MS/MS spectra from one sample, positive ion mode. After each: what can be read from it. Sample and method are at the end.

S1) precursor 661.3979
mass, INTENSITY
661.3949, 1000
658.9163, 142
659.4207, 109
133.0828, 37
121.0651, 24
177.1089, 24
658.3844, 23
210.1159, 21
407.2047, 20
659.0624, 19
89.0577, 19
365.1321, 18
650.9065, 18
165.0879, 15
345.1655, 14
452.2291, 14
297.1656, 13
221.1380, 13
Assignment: Best ion formula, uncertain: C30H61O15+. Retention 4.6 min.

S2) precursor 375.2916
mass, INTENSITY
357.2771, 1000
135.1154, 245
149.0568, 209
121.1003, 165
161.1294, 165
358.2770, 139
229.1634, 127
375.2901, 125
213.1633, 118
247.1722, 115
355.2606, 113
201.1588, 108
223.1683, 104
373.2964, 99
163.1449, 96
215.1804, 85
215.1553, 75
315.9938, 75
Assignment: Best ion formula, uncertain: C24H39O3+. Estimated probability 0.84. Retention 4.7 min.
Fragment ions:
  375.2901: C24H39O3+ (precursor)
  357.2771: C24H37O2+ loss of H2O
  223.1683: C14H23O2+
  215.1804: C16H23+
  213.1633: C16H21+
  135.1154: C10H15+
  121.1003: C9H13+

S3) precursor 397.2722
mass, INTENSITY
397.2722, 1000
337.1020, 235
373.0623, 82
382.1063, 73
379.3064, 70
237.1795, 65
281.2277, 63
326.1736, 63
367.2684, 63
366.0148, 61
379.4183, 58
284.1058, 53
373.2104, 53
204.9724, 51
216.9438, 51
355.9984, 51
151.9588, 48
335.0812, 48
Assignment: The ion is C24H38NaO3+. Another ion of the same compound would help confirm this. Retention 4.7 min.

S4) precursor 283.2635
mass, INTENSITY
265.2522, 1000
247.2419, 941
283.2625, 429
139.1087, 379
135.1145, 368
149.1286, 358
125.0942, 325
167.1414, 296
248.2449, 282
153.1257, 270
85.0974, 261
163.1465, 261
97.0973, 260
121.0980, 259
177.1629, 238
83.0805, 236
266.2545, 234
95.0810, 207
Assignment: Likely formula C18H34O2 ([M+H]+, ion C18H35O2+). Likely class: Fatty Acyls. A better scan would help confirm this. Estimated probability 0.71. Retention 4.8 min.
Fragment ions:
  283.2625: C18H35O2+ (precursor)
  265.2522: C18H33O+ loss of H2O
  247.2419: C18H31+ loss of 2 H2O
  167.1414: C11H19O+
  153.1257: C10H17O+
  135.1145: C10H15+
  125.0942: C8H13O+

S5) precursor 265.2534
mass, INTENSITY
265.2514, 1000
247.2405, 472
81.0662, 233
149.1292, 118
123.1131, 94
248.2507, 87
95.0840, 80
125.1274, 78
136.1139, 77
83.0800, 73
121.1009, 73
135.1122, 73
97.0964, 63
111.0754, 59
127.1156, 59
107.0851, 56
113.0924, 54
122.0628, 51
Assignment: The ion is C18H33O+. Retention 4.8 min.

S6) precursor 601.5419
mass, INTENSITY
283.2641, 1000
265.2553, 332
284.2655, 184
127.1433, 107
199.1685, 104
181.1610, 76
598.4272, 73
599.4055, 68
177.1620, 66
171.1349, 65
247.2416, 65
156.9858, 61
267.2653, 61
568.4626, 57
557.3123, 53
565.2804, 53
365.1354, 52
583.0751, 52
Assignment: Best ion formula, uncertain: C36H73O6+. Estimated probability 0.55. Retention 4.8 min.
Fragment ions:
  283.2641: C18H35O2+
  267.2653: C18H35O+
  247.2416: C18H31+
  199.1685: C12H23O2+
  177.1620: C13H21+

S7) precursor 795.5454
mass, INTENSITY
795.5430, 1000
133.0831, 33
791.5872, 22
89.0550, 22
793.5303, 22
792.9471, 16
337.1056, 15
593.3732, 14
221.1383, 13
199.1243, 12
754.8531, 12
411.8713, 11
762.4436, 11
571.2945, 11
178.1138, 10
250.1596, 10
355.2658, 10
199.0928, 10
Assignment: Best ion formula, uncertain: C39H80NaO14+. Another ion of the same compound would help confirm this. Retention 4.8 min.

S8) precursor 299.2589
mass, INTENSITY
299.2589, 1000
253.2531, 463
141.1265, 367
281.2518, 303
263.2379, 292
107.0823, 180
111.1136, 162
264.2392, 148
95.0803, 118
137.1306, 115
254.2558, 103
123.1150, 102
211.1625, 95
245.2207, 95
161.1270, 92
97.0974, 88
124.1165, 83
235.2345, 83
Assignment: Best ion formula, uncertain: C18H35O3+. May be an in-source fragment. Retention 4.9 min.

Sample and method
Species: Homo sapiens
MS platform: maXis
Study: DrugMetabolism
MassIVE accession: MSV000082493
